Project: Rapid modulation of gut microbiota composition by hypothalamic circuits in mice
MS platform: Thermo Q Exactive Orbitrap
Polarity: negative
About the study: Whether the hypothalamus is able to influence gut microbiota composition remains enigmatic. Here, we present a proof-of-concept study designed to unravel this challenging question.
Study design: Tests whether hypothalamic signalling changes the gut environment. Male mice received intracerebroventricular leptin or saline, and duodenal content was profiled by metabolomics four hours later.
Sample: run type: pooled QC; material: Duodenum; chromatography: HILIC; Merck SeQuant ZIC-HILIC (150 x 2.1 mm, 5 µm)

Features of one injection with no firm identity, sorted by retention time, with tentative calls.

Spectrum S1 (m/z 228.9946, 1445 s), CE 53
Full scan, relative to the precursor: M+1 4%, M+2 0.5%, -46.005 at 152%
68.996 100 CF3-
112.987 25
182.990 7 C3HF6O2- (loss of CH2O2)
Best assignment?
Ion formula probably C4H3F6O4-. (p = 0.84)

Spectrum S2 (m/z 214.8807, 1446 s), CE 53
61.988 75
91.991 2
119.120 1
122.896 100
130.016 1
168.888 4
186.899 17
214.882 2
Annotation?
Likely inorganic or metal-containing ion. (p = 0.80)

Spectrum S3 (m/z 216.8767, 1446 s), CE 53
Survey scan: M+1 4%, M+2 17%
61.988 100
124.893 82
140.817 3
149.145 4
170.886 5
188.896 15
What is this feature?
Likely inorganic or metal-containing ion. (p = 0.80)

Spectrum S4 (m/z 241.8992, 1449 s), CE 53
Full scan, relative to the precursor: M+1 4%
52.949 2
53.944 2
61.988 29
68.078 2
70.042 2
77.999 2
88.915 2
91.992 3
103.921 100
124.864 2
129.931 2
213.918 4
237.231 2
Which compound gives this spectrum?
Likely inorganic or metal-containing ion. (p = 0.80)

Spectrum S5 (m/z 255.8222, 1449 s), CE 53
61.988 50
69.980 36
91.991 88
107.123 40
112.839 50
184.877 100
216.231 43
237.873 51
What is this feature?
Likely inorganic or metal-containing ion. A better scan would help confirm this. (p = 0.78)

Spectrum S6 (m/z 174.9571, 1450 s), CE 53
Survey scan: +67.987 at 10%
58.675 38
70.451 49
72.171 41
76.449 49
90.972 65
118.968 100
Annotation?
Likely inorganic or metal-containing ion. A better scan would help confirm this. (p = 0.78)

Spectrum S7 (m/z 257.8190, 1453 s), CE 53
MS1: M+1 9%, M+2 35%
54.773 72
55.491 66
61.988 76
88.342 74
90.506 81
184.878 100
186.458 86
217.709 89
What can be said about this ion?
Likely inorganic or metal-containing ion. A better scan would help confirm this. (p = 0.78)

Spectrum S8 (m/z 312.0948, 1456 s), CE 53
107.038 82 C6H5NO-•
119.080 49
134.049 100 C7H6N2O-•
145.140 57
252.185 55
What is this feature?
Ion formula probably C11H14N5O6-. (p = 0.52)

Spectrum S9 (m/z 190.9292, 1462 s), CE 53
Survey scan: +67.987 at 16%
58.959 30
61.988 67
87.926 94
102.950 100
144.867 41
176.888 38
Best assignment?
Likely inorganic or metal-containing ion. (p = 0.80)

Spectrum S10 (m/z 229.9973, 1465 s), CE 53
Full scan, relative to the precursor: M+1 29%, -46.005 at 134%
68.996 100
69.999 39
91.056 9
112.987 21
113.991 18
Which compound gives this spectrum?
Ion formula probably C4H3F6O4-. What was isolated is the M+1 isotope of that ion. (p = 0.82)

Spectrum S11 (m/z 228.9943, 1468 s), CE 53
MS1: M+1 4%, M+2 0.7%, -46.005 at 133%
68.996 100 CF3-
112.987 27
182.990 7 C3HF6O2- (loss of CH2O2)
Annotation?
Ion formula probably C4H3F6O4-. (p = 0.84)

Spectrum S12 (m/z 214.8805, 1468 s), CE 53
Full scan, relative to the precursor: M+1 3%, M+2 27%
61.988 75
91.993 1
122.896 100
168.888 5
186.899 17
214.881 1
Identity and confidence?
Likely inorganic or metal-containing ion. A better scan would help confirm this. (p = 0.77)

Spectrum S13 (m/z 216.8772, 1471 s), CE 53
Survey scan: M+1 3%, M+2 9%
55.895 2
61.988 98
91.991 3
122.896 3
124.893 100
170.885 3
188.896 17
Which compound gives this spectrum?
Likely inorganic or metal-containing ion. (p = 0.80)

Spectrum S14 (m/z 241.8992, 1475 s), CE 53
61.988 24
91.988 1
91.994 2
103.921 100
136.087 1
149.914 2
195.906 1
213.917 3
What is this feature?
Likely inorganic or metal-containing ion. (p = 0.80)

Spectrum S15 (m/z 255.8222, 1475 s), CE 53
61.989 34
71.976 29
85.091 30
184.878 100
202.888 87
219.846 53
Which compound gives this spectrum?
Likely inorganic or metal-containing ion. (p = 0.80)

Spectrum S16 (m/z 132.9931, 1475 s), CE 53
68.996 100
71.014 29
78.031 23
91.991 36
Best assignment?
Ion formula probably C7HO3-. The spectrum may be mixed.

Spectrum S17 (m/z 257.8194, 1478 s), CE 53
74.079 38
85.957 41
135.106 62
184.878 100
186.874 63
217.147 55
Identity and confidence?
Likely inorganic or metal-containing ion. A better scan would help confirm this. (p = 0.78)

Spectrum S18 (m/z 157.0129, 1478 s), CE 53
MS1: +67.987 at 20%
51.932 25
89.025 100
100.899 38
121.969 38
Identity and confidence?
Likely inorganic or metal-containing ion. (p = 0.65)

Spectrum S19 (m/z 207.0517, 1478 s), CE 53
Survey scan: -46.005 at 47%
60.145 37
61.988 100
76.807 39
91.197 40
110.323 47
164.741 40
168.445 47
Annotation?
Ion formula probably C7H11O7-. A better scan would help confirm this. Some main peaks are unassigned, so the spectrum may be mixed.
